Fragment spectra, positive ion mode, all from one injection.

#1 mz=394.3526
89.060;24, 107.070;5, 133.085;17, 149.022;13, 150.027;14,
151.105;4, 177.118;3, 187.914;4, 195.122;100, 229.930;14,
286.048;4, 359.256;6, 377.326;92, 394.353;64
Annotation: Tentative composition C21H48NO5+. This spectrum alone may not be enough to confirm it. (p = 0.56). RT 145 s.
Annotated peaks: 394.353 precursor; 377.326 C21H45O5+ loss of NH3; 195.122 C8H19O5+; 107.070 C4H11O3+

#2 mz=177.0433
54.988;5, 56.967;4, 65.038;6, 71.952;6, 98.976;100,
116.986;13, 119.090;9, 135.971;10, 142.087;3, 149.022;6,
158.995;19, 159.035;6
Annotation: Reads as metal adduct ion. (p = 0.84). RT 154 s.

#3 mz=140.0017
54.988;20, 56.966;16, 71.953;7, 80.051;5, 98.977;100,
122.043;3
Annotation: Reads as inorganic or metal-containing ion. (p = 0.80). RT 157 s.

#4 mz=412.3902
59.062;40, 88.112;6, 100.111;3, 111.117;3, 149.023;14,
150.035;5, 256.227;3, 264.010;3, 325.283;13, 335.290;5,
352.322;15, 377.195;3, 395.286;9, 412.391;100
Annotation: By mass alone: 111.117 C8H15+, 88.112 C5H14N+. RT 158 s.

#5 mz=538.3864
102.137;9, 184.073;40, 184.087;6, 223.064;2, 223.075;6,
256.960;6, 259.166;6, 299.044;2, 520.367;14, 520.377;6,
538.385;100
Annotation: Tentatively the lipid LPC 19:0 (C27H56NO7P, [M+H]+). (p = 0.59). RT 163 s.
Annotated peaks: 538.385 precursor; 520.377 C27H55NO6P+ loss of H2O; 184.073 C5H15NO4P+

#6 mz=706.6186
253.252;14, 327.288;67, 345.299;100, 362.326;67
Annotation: Tentatively the lipid MG 17:0 (C20H40O4, [2M+NH4]+). Another ion of the same compound would help confirm this. (p = 0.54). RT 196 s.
Annotated peaks: 362.326 C20H44NO4+; 345.299 C20H41O4+; 327.288 C20H39O3+; 253.252 C17H33O+

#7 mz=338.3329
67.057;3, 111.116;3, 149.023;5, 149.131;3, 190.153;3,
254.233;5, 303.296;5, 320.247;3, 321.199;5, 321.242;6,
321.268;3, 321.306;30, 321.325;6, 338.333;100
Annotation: Neutral losses: NH3 to 321.306, H2O + NH3 to 303.296. By mass alone: 111.116 C8H15+. RT 234 s.

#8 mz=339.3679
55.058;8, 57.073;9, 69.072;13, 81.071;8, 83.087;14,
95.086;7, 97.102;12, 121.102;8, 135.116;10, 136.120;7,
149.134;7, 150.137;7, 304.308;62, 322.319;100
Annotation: By mass alone: 135.116 C10H15+, 97.102 C7H13+, 95.086 C7H11+. RT 274 s.

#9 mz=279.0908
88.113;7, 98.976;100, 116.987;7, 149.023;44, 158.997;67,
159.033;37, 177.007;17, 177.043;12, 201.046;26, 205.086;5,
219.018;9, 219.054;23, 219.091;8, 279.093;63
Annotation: Reads as metal adduct ion. (p = 0.56). RT 293 s.

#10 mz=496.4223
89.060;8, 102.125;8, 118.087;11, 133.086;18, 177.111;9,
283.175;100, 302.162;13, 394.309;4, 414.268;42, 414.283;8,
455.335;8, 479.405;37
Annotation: By mass alone: 133.086 C6H13O3+, 89.060 C4H9O2+. Often a marker: 133.086 (polyethylene glycol unit); isomers are possible. RT 299 s.

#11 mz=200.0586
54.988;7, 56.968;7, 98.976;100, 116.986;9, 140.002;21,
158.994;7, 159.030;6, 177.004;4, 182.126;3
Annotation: Probably not a sample metabolite as such: calcium adduct ion, CaC7H14NO3+. (p = 0.58). RT 300 s.

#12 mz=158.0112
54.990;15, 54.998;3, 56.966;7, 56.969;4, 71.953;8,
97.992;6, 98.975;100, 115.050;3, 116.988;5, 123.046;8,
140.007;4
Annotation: Reads as inorganic or metal-containing ion. (p = 0.80). RT 306 s.

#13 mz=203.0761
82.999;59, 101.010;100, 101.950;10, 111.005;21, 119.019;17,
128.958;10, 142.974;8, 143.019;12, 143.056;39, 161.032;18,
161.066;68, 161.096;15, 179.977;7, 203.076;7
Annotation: Neutral losses: C2H2O to 161.066, C2H4O2 to 143.056. RT 311 s.

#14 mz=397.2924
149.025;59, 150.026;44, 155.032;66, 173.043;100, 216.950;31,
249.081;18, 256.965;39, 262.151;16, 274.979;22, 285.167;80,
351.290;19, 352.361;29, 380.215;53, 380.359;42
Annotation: Unassigned. RT 312 s.

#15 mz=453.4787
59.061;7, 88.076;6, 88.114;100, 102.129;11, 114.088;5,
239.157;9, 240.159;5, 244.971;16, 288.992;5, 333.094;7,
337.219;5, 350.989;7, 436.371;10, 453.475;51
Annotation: By mass alone: 88.076 C4H10NO+, 59.061 C2H7N2+. RT 330 s.

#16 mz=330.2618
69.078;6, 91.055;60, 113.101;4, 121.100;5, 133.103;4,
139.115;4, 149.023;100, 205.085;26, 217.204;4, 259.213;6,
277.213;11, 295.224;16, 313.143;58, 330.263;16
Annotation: Neutral losses: H2O + NH3 to 295.224. By mass alone: 91.055 C7H7+. Often a marker: 91.055 (benzyl or tropylium); isomers are possible. RT 336 s.

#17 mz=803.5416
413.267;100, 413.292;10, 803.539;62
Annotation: Tentative composition C48H76NaO8+. (p = 0.59). RT 337 s.
Annotated peaks: 803.539 precursor; 413.292 C23H41O6+

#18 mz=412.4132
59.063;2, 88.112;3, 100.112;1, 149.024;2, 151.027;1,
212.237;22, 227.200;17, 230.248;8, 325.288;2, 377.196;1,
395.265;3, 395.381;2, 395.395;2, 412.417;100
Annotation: Likely formula C26H53NO2 ([M+H]+, ion C26H54NO2+). A better scan would help confirm this. (p = 0.73). RT 350 s.
Possible structures for C26H53NO2 [M+H]+ (probability): N-dodecyl-N-(2-hydroxyethyl)dodecanamide, CCCCCCCCCCCCN(CCO)C(=O)CCCCCCCCCCC (28%); other (72%)
Annotated peaks: 412.417 precursor; 230.248 C14H32NO+; 227.200 C14H27O2+; 212.237 C14H30N+; 100.112 C6H14N+; 88.112 C5H14N+

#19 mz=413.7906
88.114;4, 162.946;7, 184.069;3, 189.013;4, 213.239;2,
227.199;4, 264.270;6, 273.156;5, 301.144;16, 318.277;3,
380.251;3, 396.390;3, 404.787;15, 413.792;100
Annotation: No annotation. RT 354 s.

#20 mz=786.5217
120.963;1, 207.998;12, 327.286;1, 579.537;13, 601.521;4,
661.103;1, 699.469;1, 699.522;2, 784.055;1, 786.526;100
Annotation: Likely formula C40H78NO10P ([M+Na]+, ion C40H78NNaO10P+). Likely class: Glycerophospholipids. (p = 0.96). RT 390 s.
Annotated peaks: 786.526 precursor; 699.522 C39H74NO7P+•; 601.521 C39H69O4+; 579.537 C37H71O4+; 207.998 C3H8NNaO6P+

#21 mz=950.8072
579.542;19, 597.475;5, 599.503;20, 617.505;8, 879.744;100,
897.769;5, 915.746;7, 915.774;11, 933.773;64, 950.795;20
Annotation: Tentative composition C57H108NO9+. RT 391 s.
Annotated peaks: 950.795 precursor; 933.773 C57H105O9+ loss of NH3; 879.744 C57H99O6+ loss of H9NO3; 597.475 C35H65O7+

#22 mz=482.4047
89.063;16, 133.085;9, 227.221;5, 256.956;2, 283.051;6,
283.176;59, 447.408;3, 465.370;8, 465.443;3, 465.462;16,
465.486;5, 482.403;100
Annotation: Likely formula C25H52O7 ([M+NH4]+, ion C25H56NO7+). A better scan would help confirm this. (p = 0.89). RT 410 s.
Possible structures for C25H52O7 [M+NH4]+ (probability): CCCCCCCCCCCCCOCCOCCOCCOCCOCCOCCO (21%); CCCCCCCCCCCC(C)OCCOCCOCCOCCOCCOCCO (in silico) (7%); other (72%)
Annotated peaks: 482.403 precursor; 283.176 C12H27O7+

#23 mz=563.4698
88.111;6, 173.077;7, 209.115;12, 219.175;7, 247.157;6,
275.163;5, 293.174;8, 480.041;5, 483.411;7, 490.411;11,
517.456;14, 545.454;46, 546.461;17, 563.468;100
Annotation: Tentative composition C35H63O5+. A better scan would help confirm this. RT 410 s.

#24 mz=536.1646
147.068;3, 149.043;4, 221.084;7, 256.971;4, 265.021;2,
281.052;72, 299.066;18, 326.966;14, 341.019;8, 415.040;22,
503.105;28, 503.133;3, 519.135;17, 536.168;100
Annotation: Reads as siloxane background ion. (p = 0.95). RT 421 s.

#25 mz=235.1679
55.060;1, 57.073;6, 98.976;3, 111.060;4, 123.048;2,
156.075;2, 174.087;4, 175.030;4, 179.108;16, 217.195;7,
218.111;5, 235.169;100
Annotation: Tentative composition C15H23O2+. This spectrum alone may not be enough to confirm it. RT 455 s.

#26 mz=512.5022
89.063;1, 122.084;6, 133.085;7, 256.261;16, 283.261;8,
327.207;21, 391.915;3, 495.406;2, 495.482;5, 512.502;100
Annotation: Tentative composition C32H66NO3+. A better scan would help confirm this. RT 458 s.

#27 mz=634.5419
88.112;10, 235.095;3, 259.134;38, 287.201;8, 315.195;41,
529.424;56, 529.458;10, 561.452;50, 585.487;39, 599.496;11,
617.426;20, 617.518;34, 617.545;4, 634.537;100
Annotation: Likely formula C39H68O5 ([M+NH4]+, ion C39H72NO5+). Likely class: Fatty Acyls. (p = 0.97). RT 467 s.
Annotated peaks: 634.537 precursor; 617.518 C39H69O5+ loss of NH3; 585.487 C38H65O4+ loss of CH7NO; 561.452 C35H61O5+ loss of C4H11N; 315.195 C20H27O3+; 287.201 C19H27O2+; 259.134 C16H19O3+

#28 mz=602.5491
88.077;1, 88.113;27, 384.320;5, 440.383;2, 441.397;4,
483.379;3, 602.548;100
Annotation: Tentatively the lipid Cer 37:1;O2 (C37H73NO3, [M+Na]+). Another ion of the same compound would help confirm this. (p = 0.65). RT 470 s.
Annotated peaks: 602.548 precursor; 88.113 C5H14N+; 88.077 C4H10NO+

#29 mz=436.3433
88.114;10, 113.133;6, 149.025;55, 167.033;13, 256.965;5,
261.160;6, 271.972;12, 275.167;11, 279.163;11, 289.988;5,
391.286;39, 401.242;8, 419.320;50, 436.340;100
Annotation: Tentative composition C26H46NO4+. Another ion of the same compound would help confirm this. RT 471 s.

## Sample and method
Material: lipid standards
Method: reversed phase LC-QTOF
Run type: standard
Project: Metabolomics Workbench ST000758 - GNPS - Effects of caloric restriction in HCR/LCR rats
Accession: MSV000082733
